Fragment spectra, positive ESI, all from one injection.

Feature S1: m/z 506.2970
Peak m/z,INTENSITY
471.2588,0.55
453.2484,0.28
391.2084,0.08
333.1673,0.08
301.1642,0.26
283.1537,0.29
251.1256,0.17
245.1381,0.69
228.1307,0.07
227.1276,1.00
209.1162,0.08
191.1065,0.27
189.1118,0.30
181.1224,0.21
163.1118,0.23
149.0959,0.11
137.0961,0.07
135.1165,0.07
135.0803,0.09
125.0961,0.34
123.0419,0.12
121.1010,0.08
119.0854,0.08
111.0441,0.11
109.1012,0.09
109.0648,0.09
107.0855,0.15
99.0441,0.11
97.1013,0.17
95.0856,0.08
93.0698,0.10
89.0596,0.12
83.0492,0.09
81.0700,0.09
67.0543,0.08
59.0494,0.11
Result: Precursor loses H2O + NH3 to 471.2588. Main product ions: 471.2588 C24H39O9+, 245.1381 C12H21O5+, 227.1276 C12H19O4+. Ion formula probably C24H44NO10+. Confidence 0.88. RT 4.9 min.

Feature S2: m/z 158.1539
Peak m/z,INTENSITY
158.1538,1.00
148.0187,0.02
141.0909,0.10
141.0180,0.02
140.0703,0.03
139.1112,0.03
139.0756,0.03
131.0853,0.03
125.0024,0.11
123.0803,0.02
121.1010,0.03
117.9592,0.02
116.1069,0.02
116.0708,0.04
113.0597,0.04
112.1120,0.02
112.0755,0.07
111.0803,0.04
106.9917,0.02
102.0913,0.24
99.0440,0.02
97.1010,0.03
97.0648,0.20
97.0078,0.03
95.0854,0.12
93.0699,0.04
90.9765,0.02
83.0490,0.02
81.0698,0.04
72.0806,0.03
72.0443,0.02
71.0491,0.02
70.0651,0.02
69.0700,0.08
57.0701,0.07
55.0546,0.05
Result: Precursor loses C4H8 to 102.0913. Fragment formulas: 102.0913 C5H12NO+, 95.0854 C7H11+, 69.0700 C5H9+, 57.0701 C4H9+. C9H20NO+; most likely C9H19NO as [M+H]+. No structure assigned. RT 5.0 min.

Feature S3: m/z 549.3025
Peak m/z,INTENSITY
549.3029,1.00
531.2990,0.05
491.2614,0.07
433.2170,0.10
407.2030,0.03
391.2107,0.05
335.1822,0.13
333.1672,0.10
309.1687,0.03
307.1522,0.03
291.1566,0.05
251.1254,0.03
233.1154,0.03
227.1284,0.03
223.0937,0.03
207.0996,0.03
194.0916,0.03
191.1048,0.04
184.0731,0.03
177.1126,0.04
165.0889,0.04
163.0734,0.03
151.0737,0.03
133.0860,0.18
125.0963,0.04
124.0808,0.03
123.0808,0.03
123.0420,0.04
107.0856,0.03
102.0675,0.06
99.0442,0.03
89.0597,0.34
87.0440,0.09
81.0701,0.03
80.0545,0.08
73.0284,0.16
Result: Fragments with one fitting formula: 133.0860 C6H13O3+, 125.0963 C8H13O+, 107.0856 C8H11+, 99.0442 C5H7O2+, 89.0597 C4H9O2+, 87.0440 C4H7O2+, 81.0701 C6H9+, 73.0284 C3H5O2+. Tentative formulas, best first: C28H46NaO9+, score 0.14. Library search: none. RT 4.9 min.

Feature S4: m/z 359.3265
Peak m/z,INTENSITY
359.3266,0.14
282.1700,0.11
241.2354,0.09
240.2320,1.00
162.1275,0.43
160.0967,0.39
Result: C20H43N2O3+; most likely C20H43N2O3 as [M]+. No structure assigned. Confidence 0.84. RT 5.0 min.
Chance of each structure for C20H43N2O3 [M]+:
- CCCCCCCCCCCC(=O)NCCC[N+](C)(C)CC(O)CO: 49%
- not listed: 51%

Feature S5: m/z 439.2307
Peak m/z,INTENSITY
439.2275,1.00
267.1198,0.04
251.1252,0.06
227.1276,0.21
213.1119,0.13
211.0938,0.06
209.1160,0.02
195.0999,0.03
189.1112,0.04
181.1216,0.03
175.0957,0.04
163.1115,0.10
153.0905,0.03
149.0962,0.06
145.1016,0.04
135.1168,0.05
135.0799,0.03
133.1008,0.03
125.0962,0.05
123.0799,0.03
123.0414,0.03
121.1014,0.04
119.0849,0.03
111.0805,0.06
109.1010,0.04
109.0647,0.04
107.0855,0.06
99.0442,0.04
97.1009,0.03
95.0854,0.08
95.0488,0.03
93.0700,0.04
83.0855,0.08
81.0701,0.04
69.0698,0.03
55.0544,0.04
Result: C21H36NaO8+; most likely C21H36O8 as [M+Na]+. No structure assigned. This scan alone may not settle the call. Confidence 0.88. RT 5.0 min.

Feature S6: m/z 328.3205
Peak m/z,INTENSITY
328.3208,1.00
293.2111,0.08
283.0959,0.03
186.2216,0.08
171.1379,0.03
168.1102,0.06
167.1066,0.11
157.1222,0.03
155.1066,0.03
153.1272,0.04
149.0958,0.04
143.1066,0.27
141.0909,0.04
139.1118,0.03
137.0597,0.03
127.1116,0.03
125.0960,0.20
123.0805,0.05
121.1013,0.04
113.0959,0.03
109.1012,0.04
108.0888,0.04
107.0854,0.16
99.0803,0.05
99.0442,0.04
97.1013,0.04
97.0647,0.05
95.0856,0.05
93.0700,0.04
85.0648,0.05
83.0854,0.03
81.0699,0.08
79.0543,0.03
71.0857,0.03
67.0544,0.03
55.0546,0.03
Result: Ion formula probably C20H42NO2+. Confidence 0.65. RT 4.9 min.

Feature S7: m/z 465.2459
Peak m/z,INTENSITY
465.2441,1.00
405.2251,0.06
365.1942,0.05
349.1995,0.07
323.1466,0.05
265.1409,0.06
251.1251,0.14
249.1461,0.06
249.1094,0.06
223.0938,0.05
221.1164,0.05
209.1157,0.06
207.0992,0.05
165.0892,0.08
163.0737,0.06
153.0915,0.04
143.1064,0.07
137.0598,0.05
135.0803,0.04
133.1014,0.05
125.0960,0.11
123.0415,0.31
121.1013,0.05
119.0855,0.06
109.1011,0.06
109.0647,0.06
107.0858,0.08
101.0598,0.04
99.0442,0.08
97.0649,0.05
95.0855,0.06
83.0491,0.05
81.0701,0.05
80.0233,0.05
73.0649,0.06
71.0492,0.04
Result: Precursor loses C2H4O2 to 405.2251. Ion formula probably C23H38NaO8+. Confidence 0.56. RT 4.9 min.

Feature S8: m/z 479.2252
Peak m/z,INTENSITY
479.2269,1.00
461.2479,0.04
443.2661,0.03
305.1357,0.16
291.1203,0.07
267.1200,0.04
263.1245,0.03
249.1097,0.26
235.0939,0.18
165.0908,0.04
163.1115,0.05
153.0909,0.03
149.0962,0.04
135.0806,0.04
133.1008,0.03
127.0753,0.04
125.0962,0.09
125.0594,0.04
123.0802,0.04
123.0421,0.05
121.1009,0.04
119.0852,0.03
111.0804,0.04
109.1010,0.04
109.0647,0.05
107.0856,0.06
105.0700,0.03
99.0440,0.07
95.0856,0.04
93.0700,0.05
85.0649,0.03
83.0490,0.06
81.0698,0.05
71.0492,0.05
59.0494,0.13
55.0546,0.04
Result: Fragment formulas: 305.1357 C15H22NaO5+, 249.1097 C12H18NaO4+, 235.0939 C11H16NaO4+, 59.0494 C3H7O+. C23H36NaO9+; most likely C23H36O9 as [M+Na]+. No structure assigned. Confidence 0.85. RT 5.0 min.

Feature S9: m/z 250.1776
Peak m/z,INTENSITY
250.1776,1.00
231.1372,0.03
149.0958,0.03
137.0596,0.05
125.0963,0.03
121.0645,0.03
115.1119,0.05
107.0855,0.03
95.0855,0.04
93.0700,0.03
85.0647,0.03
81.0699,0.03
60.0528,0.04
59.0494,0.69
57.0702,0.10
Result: Tentatively 13-aminotridec-8-enoic acid, NCCCCC=CCCCCCCC(=O)O or a related isomer (C13H25NO2, [M+Na]+). Likely class: Fatty Acyls. Another ion of the same compound would help confirm this. Confidence 0.60. RT 4.9 min.

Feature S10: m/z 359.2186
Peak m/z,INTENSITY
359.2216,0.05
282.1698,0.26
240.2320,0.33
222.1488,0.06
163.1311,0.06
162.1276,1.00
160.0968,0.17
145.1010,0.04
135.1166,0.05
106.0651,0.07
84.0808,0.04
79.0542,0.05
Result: Fragments with one fitting formula: 162.1276 C11H16N+, 160.0968 C7H14NO3+, 106.0651 C7H8N+, 79.0542 C6H7+. No formula scored well. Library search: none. RT 5.0 min.

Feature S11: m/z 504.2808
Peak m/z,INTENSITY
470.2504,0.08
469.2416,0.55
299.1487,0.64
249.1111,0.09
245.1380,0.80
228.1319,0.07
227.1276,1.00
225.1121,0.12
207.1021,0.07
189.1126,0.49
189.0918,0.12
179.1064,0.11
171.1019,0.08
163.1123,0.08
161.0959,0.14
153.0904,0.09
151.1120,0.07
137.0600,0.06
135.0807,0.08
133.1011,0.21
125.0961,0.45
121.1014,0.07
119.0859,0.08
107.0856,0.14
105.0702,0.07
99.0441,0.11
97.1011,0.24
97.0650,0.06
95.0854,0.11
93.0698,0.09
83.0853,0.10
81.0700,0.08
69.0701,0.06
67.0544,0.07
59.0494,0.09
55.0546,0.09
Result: C24H42NO10+; most likely C24H38O10 as [M+NH4]+. No structure assigned. This scan alone may not settle the call. Confidence 0.83. RT 5.0 min.

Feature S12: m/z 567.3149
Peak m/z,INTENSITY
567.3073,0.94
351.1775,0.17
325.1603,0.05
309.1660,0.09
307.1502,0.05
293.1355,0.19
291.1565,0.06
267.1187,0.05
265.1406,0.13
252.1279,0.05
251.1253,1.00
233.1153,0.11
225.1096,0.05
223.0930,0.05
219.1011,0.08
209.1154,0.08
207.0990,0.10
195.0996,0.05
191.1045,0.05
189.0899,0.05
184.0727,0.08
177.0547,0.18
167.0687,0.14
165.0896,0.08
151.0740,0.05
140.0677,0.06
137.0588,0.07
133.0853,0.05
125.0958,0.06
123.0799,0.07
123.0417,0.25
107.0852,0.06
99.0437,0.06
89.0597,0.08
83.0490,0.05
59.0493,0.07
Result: Fragments with one fitting formula: 125.0958 C8H13O+, 107.0852 C8H11+, 89.0597 C4H9O2+, 83.0490 C5H7O+, 59.0493 C3H7O+. No formula scored well. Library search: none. RT 5.0 min.

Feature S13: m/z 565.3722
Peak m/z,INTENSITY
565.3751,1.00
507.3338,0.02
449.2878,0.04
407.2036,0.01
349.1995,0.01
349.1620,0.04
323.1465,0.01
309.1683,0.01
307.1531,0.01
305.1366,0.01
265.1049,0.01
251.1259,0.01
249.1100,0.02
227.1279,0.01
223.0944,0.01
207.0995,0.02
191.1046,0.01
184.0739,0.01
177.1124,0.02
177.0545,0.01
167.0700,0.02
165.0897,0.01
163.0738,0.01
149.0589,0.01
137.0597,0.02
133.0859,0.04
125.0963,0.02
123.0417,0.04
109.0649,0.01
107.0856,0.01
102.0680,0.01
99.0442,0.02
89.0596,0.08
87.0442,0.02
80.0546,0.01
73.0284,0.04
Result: Ion formula probably C32H53O8+. Another ion of the same compound would help confirm this. Confidence 0.65. RT 5.0 min.

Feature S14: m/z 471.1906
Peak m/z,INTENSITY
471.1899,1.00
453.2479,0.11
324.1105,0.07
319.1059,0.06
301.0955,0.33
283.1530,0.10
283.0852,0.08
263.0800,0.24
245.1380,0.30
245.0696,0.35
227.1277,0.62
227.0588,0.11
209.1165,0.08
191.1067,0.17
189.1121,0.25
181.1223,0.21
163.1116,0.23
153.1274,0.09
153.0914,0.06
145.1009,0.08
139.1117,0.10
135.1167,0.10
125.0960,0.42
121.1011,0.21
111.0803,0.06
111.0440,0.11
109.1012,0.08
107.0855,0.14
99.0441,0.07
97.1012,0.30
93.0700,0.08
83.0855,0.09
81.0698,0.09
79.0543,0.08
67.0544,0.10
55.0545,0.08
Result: Fragments with one fitting formula: 163.1116 C11H15O+, 139.1117 C9H15O+, 125.0960 C8H13O+, 121.1011 C9H13+, 111.0440 C6H7O2+, 107.0855 C8H11+, 97.1012 C7H13+, 67.0544 C5H7+. Tentative formulas, best first: C28H27N2O5+, score 0.42. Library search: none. RT 4.9 min.

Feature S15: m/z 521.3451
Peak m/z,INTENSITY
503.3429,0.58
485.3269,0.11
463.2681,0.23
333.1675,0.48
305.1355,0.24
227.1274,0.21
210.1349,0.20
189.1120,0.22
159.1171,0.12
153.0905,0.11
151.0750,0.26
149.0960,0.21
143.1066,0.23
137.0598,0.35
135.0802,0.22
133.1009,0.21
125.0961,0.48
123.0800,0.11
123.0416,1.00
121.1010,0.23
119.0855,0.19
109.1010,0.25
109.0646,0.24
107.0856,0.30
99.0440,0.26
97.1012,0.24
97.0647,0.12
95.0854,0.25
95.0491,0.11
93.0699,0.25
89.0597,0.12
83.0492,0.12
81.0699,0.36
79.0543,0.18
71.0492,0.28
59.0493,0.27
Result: Fragments with one fitting formula: 125.0961 C8H13O+, 109.1010 C8H13+, 107.0856 C8H11+, 99.0440 C5H7O2+, 93.0699 C7H9+, 81.0699 C6H9+, 71.0492 C4H7O+, 59.0493 C3H7O+. No formula scored well. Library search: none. RT 5.0 min.

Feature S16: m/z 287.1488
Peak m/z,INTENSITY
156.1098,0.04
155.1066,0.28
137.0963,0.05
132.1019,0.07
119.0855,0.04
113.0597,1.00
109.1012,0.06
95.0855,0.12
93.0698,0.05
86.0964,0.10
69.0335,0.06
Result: Precursor loses C5H8O4 to 155.1066. Fragments with one fitting formula: 155.1066 C9H15O2+, 137.0963 C9H13O+, 132.1019 C6H14NO2+, 113.0597 C6H9O2+, 109.1012 C8H13+, 95.0855 C7H11+, 86.0964 C5H12N+, 69.0335 C4H5O+. No formula scored well. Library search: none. RT 5.0 min.

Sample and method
Source given for the study: built environment
Mass spectrometer: Q Exactive
Run details: extract: 50% ethanol; method: C18 positive ESI Q Exactive Plus; surface location: door_handle_labOrOffice; setting: office building; material: metal surface swab
Title: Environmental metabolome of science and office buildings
